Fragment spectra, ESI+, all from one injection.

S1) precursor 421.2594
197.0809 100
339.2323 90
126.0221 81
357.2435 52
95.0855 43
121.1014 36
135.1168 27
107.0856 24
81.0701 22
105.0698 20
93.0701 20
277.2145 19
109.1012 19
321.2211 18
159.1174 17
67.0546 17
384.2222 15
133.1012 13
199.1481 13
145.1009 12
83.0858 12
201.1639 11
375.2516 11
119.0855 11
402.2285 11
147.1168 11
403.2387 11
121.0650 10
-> Precursor loses CH2O2 + H2O to 357.2435. Low-mass fragments fit 159.1174 C12H15+, 147.1168 C11H15+, 145.1009 C11H13+, 135.1168 C10H15+, 133.1012 C10H13+, 121.1014 C9H13+, 119.0855 C9H11+, 109.1012 C8H13+, 107.0856 C8H11+, 105.0698 C8H9+, 95.0855 C7H11+, 93.0701 C7H9+, 83.0858 C6H11+, 81.0701 C6H9+, 67.0546 C5H7+. Formula: undetermined. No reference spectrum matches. It comes off at 302 s.

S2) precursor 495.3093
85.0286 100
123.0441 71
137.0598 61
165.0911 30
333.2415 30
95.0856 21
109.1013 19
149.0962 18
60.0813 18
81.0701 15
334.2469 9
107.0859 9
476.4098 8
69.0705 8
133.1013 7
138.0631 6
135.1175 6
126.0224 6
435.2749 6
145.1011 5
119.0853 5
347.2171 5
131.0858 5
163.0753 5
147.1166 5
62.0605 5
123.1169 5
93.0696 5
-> Tentative composition C29H44NaO5+. This ion alone may not settle the call. (p = 0.84). It comes off at 315 s.
Assigned peaks: 69.0705 C5H9+; 81.0701 C6H9+; 85.0286 C4H5O2+; 93.0696 C7H9+; 95.0856 C7H11+; 107.0859 C8H11+; 109.1013 C8H13+; 119.0853 C9H11+; 123.0441 C7H7O2+; 123.1169 C9H15+; 131.0858 C10H11+; 133.1013 C10H13+; 135.1175 C10H15+; 137.0598 C8H9O2+; 145.1011 C11H13+; 147.1166 C11H15+; 149.0962 C10H13O+; 163.0753 C10H11O2+; 165.0911 C10H13O2+

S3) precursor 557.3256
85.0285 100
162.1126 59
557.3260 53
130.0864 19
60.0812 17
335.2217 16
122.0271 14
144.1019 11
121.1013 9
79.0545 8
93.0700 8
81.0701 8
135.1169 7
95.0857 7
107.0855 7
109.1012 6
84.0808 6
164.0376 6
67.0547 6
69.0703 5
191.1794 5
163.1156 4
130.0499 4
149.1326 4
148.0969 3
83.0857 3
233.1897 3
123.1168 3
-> Low-mass fragments fit 135.1169 C10H15+, 121.1013 C9H13+, 109.1012 C8H13+, 107.0855 C8H11+, 95.0857 C7H11+, 93.0700 C7H9+, 85.0285 C4H5O2+, 84.0808 C5H10N+, 81.0701 C6H9+, 79.0545 C6H7+, 67.0547 C5H7+, 60.0812 C3H10N+. Often a marker: 85.0285 (the acylcarnitine marker); isomers are possible. Tentative formulas, best first: C28H49N2O7S+, score 0.08. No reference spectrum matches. It comes off at 313 s.

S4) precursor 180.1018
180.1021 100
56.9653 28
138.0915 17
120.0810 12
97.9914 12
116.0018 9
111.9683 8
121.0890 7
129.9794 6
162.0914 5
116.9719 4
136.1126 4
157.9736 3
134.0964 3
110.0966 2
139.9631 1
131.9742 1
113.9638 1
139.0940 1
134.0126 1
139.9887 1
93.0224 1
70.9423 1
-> Composition C10H14NO2+; not identified further. It comes off at 307 s.

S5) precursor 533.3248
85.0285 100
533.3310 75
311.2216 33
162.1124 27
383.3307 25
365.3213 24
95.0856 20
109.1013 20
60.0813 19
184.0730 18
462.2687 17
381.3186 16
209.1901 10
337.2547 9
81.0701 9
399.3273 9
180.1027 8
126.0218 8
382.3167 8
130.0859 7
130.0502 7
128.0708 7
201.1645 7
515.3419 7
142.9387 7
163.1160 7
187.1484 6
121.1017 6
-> Low-mass fragments fit 130.0502 C5H8NO3+, 121.1017 C9H13+, 109.1013 C8H13+, 95.0856 C7H11+, 85.0285 C4H5O2+, 81.0701 C6H9+, 60.0813 C3H10N+. Often a marker: 85.0285 (the acylcarnitine marker); isomers are possible. Formula: undetermined. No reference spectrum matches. It comes off at 313 s.

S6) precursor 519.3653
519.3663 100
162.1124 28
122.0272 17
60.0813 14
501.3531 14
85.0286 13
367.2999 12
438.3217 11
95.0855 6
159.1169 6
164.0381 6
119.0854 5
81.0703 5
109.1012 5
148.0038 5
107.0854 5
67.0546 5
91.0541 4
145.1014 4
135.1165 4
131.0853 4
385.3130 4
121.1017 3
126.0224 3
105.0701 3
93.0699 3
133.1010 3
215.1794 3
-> Tentative composition C29H52NaO6+. This scan alone may not settle the call. (p = 0.90). It comes off at 313 s.
Assigned peaks: 67.0546 C5H7+; 81.0703 C6H9+; 85.0286 C4H5O2+; 91.0541 C7H7+; 93.0699 C7H9+; 95.0855 C7H11+; 105.0701 C8H9+; 107.0854 C8H11+; 109.1012 C8H13+; 119.0854 C9H11+; 121.1017 C9H13+; 131.0853 C10H11+; 133.1010 C10H13+; 135.1165 C10H15+; 145.1014 C11H13+; 159.1169 C12H15+; 215.1794 C16H23+; 367.2999 C26H39O+ loss of C3H13NaO5; 385.3130 C26H41O2+ loss of C3H11NaO4; 501.3531 C29H50NaO5+ loss of H2O; 519.3663 C29H52NaO6+ (precursor)

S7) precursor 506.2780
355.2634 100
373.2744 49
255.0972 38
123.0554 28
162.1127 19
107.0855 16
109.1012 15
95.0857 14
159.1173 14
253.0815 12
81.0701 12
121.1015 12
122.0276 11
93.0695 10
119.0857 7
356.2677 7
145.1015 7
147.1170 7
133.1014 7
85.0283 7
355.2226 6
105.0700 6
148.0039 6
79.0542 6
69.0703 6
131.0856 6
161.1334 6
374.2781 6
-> Tentative composition C24H44NO8S+. It comes off at 317 s.

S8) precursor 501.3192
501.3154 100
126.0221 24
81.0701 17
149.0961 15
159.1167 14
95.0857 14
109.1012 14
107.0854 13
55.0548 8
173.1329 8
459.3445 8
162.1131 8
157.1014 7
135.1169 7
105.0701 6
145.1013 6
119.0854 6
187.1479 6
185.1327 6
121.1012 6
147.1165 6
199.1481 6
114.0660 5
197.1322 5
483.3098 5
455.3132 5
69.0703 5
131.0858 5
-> Precursor loses H2O to 483.3098, CH2O2 to 455.3132. Low-mass fragments fit 173.1329 C13H17+, 162.1131 C7H16NO3+, 159.1167 C12H15+, 157.1014 C12H13+, 147.1165 C11H15+, 145.1013 C11H13+, 135.1169 C10H15+, 131.0858 C10H11+, 121.1012 C9H13+, 119.0854 C9H11+, 114.0660 C4H8N3O+, 109.1012 C8H13+, 107.0854 C8H11+, 105.0701 C8H9+, 95.0857 C7H11+, 81.0701 C6H9+, 69.0703 C5H9+, 55.0548 C4H7+. Formula: undetermined. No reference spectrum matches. It comes off at 317 s.

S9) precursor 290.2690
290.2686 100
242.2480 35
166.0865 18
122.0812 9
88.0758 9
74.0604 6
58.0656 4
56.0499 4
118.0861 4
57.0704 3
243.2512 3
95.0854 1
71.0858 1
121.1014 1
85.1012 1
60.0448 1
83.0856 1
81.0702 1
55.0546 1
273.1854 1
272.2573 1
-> Likely formula C16H35NO3 ([M+H]+, ion C16H36NO3+). Likely class: Organonitrogen compounds. (p = 0.88). It comes off at 304 s.
Candidates for C16H35NO3 [M+H]+, with the chance of each: N,N-bis(2-hydroxyethyl)dodecan-1-amine oxide, CCCCCCCCCCCC[N+]([O-])(CCO)CCO 49%; none of these 51%
Assigned peaks: 56.0499 C3H6N+; 57.0704 C4H9+; 58.0656 C3H8N+; 74.0604 C3H8NO+; 88.0758 C4H10NO+; 118.0861 C5H12NO2+ loss of C11H24O; 122.0812 C4H12NO3+ loss of C12H24; 242.2480 C15H32NO+ loss of CH4O2; 290.2686 C16H36NO3+ (precursor)

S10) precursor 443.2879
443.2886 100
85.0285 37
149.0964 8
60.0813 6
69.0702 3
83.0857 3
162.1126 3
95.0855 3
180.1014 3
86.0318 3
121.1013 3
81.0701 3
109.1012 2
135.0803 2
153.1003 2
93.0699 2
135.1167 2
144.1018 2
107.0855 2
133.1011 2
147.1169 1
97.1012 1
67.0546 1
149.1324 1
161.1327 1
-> Tentative composition C24H40N2NaO4+. This ion alone may not settle the call. (p = 0.85). It comes off at 315 s.
Assigned peaks: 60.0813 C3H10N+; 69.0702 C5H9+; 81.0701 C6H9+; 83.0857 C6H11+; 85.0285 C4H5O2+; 93.0699 C7H9+; 95.0855 C7H11+; 107.0855 C8H11+; 109.1012 C8H13+; 121.1013 C9H13+; 133.1011 C10H13+; 135.0803 C9H11O+; 135.1167 C10H15+; 144.1018 C7H14NO2+; 149.0964 C10H13O+; 153.1003 C6H14N2NaO+; 162.1126 C7H16NO3+; 180.1014 C10H14NO2+; 443.2886 C24H40N2NaO4+ (precursor)

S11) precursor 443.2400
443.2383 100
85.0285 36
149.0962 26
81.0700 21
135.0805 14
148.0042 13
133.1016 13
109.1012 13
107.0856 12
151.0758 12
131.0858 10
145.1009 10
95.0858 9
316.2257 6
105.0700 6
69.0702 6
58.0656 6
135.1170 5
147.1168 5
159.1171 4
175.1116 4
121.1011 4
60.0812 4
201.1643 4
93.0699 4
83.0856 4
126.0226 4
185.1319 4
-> Low-mass fragments fit 159.1171 C12H15+, 147.1168 C11H15+, 145.1009 C11H13+, 135.1170 C10H15+, 133.1016 C10H13+, 131.0858 C10H11+, 121.1011 C9H13+, 109.1012 C8H13+, 107.0856 C8H11+, 105.0700 C8H9+, 95.0858 C7H11+, 93.0699 C7H9+, 85.0285 C4H5O2+, 83.0856 C6H11+, 81.0700 C6H9+, 69.0702 C5H9+, 60.0812 C3H10N+, 58.0656 C3H8N+. Often a marker: 85.0285 (the acylcarnitine marker); isomers are possible. Tentative formulas, best first: C21H35N2O8+, score 0.09. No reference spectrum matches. It comes off at 302 s.

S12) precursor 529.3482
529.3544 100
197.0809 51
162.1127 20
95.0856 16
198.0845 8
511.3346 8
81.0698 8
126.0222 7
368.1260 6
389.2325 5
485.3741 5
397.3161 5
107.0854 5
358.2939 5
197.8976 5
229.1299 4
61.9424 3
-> Low-mass fragments fit 107.0854 C8H11+, 95.0856 C7H11+, 81.0698 C6H9+. Formula: undetermined. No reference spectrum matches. It comes off at 313 s.

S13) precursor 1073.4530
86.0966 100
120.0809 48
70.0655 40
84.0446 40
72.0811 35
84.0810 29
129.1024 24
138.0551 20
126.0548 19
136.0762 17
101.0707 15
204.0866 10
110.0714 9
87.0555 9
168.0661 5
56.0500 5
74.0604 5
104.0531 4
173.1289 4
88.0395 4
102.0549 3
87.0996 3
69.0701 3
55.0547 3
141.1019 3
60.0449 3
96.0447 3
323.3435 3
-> Low-mass fragments fit 168.0661 C8H10NO3+, 136.0762 C8H10NO+, 120.0809 C8H10N+, 101.0707 C4H9N2O+, 87.0555 C3H7N2O+, 86.0966 C5H12N+, 84.0810 C5H10N+, 84.0446 C4H6NO+, 74.0604 C3H8NO+, 72.0811 C4H10N+, 70.0655 C4H8N+, 56.0500 C3H6N+. Often a marker: 136.0762 (tyrosine immonium), 120.0809 (phenylalanine immonium), 86.0966 (leucine or isoleucine immonium); isomers are possible. Formula: undetermined. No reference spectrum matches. It comes off at 307 s.

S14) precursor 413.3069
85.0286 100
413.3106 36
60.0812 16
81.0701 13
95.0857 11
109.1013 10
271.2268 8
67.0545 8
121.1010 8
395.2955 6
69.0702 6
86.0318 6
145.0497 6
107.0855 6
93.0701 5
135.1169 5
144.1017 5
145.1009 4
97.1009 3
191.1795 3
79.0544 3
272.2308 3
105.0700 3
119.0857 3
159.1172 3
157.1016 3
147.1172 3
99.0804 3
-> Composition C27H41O3+; not identified further. This scan alone may not settle the call. (p = 0.96). It comes off at 313 s.
Candidates, with the chance of each: Calcipotriol, C=C1C(=CC=C2CCCC3(C)C2CCC3C(C)C=CC(O)C2CC2)CC(O)CC1O as [M+H]+ 17%; C=C1C(=CC=C2CCCC3(C)C2CCC3C(C)CC#CC(C)(C)O)CC(O)CC1O as [M+H]+ 6%; CC(C=CCC(C)C1CCC2C3C(O)CC4CC(O)CCC4(C)C3CC(O)C12C)C(=O)O as [M+H-2H2O]+ 5%; none of these 72%
Assigned peaks: 67.0545 C5H7+; 69.0702 C5H9+; 81.0701 C6H9+; 85.0286 C4H5O2+; 93.0701 C7H9+; 95.0857 C7H11+; 107.0855 C8H11+; 109.1013 C8H13+; 121.1010 C9H13+; 135.1169 C10H15+; 271.2268 C16H31O3+ loss of C11H10; 395.2955 C27H39O2+ loss of H2O

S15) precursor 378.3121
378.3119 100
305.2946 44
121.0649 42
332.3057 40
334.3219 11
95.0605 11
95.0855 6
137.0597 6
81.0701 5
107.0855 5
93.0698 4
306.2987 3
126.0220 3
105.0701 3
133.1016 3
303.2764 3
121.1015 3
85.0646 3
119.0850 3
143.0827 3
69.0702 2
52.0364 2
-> Likely formula C22H39N3O2 ([M+H]+, ion C22H40N3O2+). (p = 0.78). It comes off at 317 s.
Assigned peaks: 69.0702 C5H9+; 81.0701 C6H9+; 85.0646 C5H9O+; 93.0698 C7H9+; 95.0605 C5H7N2+; 95.0855 C7H11+; 105.0701 C8H9+; 107.0855 C8H11+; 119.0850 C9H11+; 121.0649 C8H9O+; 121.1015 C9H13+; 133.1016 C10H13+; 137.0597 C8H9O2+; 305.2946 C20H37N2+ loss of C2H3NO2; 332.3057 C21H38N3+ loss of CH2O2; 334.3219 C21H40N3+ loss of CO2; 378.3119 C22H40N3O2+ (precursor)
